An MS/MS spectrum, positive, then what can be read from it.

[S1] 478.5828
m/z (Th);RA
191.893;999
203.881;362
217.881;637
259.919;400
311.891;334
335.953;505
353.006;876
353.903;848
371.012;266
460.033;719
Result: Reads as inorganic or metal-containing ion. Elutes at 10.6 min.

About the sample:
Organism: Fungi
Mass spectrometer: amaZon X
Preparation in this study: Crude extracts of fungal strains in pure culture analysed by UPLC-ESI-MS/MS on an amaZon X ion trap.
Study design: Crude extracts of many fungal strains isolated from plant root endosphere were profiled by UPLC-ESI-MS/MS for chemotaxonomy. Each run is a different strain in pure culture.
Method: UPLC-ESI-MS/MS, amaZon X
Material: crude extract of pure fungal culture
Setting: root endosphere isolate
Title: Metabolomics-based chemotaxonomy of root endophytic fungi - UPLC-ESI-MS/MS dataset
Tags: Endophytes, Fungi
Repository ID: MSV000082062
